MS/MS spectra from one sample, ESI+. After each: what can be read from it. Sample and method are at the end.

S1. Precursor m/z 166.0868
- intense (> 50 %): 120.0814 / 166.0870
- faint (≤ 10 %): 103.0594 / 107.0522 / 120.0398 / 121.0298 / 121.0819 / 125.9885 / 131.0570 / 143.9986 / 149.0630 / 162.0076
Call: Likely Phenylalanine, NC(Cc1ccccc1)C(=O)O (C9H11NO2, [M+H]+). Likely class: Carboxylic acids and derivatives. A better scan would help confirm this. Confidence 0.87. It comes off at 46 s.
Possible structures for C9H11NO2 [M+H]+ (probability): Phenylalanine, NC(Cc1ccccc1)C(=O)O 0.87; other 0.13
Fragment ions: m/z 120.0814 C8H10N+ phenylalanine immonium; m/z 166.0870 C9H12NO2+ (precursor)

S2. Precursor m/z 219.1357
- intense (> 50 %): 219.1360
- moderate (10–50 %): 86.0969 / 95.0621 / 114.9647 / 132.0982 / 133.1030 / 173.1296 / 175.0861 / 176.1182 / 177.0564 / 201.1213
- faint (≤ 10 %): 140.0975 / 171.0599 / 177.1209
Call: Precursor loses CH2O2 to 173.1296. Small ions: 86.0969 C5H12N+. It comes off at 47 s.

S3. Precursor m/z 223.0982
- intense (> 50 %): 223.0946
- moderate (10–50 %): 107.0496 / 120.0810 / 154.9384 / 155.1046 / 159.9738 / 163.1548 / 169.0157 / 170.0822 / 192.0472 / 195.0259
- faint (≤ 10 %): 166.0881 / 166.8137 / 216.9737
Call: Small ions: 120.0810 C8H10N+. It comes off at 74 s.

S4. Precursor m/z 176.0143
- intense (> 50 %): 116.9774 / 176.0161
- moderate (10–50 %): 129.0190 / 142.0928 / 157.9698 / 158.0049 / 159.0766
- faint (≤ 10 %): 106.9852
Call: Precursor loses H2O to 158.0049. Small ions: 129.0190 C5H5O4+. It comes off at 81 s.

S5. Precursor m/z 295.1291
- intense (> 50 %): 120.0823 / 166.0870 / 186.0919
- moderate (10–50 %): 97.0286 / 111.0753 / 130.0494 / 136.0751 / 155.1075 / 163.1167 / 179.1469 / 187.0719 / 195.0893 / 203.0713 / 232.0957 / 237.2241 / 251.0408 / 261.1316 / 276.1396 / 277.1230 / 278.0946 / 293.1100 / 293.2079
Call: Precursor loses C5H7NO3 to 166.0870. Small ions: 155.1075 C9H15O2+, 130.0494 C5H8NO3+. It comes off at 82 s.

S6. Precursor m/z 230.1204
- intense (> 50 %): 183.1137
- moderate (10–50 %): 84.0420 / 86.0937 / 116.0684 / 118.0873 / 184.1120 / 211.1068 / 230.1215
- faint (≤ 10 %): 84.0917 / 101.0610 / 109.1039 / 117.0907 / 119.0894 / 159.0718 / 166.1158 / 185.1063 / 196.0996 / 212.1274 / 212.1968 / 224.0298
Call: C10H17N2O4+; most likely C10H16N2O4 as [M+H]+. No structure assigned. Likely class: Carboxylic acids and derivatives. What was isolated is the M+1 isotope of that ion. Confidence 0.83. It comes off at 90 s.

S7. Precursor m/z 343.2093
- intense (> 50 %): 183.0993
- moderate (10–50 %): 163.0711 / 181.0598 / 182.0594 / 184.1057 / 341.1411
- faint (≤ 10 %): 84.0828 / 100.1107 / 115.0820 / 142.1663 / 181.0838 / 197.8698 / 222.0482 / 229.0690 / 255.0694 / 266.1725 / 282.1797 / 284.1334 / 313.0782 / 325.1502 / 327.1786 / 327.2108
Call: Ion formula C16H32NaO6+; adduct and structure open. A better scan would help confirm this. Confidence 0.94. It comes off at 94 s.
Fragment ions: m/z 181.0838 C8H14NaO3+; m/z 183.0993 C8H16NaO3+; m/z 229.0690 C8H14NaO6+; m/z 327.1786 C15H28NaO6+ (loss of CH4)

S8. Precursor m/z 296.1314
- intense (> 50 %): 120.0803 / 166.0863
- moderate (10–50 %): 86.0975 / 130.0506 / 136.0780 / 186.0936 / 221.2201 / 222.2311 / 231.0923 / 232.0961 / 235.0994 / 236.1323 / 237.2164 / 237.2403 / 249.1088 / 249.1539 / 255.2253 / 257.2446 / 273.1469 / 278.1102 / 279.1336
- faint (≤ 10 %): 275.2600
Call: Tentative composition C14H19N2O5+. What was isolated is the M+1 isotope of that ion. It comes off at 103 s.

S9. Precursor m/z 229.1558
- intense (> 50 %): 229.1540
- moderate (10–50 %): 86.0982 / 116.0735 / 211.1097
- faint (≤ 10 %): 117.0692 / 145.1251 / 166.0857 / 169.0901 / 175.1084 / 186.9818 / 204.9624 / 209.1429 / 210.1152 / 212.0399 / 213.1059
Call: Ion formula C11H21N2O3+; adduct and structure open. A better scan would help confirm this. It comes off at 106 s.

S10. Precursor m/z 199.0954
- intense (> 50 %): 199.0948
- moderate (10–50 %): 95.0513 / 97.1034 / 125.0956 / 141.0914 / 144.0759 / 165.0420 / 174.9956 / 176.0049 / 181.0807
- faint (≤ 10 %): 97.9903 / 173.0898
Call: Tentative composition C10H15O4+. A better scan would help confirm this. Much of the strong signal is not assigned to this ion. It comes off at 107 s.

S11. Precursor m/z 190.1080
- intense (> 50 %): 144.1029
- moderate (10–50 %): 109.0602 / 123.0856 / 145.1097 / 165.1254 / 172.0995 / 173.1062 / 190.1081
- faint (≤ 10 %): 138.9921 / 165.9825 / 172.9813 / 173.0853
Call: Ion formula C8H16NO4+; adduct and structure open. A better scan would help confirm this. Confidence 0.96. It comes off at 109 s.
Fragment ions: m/z 144.1029 C7H14NO2+ (loss of CH2O2); m/z 190.1081 C8H16NO4+ (precursor)

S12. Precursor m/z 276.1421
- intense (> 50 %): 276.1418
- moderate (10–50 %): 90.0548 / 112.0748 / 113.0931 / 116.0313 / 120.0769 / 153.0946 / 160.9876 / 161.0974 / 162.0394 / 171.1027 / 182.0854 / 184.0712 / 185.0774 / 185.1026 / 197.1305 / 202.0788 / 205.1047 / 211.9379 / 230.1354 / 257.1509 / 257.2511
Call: Precursor loses CH2O2 to 230.1354, C3H9NO2 to 185.0774. Small ions: 90.0548 C3H8NO2+. It comes off at 118 s.

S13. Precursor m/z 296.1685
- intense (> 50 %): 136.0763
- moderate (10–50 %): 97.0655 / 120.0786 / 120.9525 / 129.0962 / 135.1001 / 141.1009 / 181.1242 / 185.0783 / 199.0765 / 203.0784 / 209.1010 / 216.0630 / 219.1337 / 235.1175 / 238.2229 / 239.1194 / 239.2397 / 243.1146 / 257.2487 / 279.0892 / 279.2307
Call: Small ions: 136.0763 C8H10NO+, 135.1001 C6H15O3+, 97.0655 C6H9O+. It comes off at 125 s.

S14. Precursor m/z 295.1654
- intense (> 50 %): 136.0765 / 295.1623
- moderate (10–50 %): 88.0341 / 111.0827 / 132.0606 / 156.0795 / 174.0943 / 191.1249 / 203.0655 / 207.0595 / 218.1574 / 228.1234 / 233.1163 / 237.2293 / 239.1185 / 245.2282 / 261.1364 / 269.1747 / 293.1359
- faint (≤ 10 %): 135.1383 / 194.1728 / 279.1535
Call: Ion formula C15H23N2O4+; adduct and structure open. A better scan would help confirm this. It comes off at 131 s.

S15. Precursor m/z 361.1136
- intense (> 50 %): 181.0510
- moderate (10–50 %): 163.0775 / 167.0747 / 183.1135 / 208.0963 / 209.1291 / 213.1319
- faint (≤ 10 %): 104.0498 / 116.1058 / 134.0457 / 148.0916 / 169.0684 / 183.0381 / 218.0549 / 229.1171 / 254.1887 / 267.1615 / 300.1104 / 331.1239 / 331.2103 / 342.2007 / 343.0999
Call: Tentative composition C15H21O10+. A better scan would help confirm this. It comes off at 132 s.

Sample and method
Sample origin: Homo sapiens
Instrument: maXis
Preparation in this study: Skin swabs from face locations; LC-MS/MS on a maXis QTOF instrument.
Sample: treatment: Colgate facial cleanser; material: facial skin swab; time: day 1, 0 hours after first use
Project: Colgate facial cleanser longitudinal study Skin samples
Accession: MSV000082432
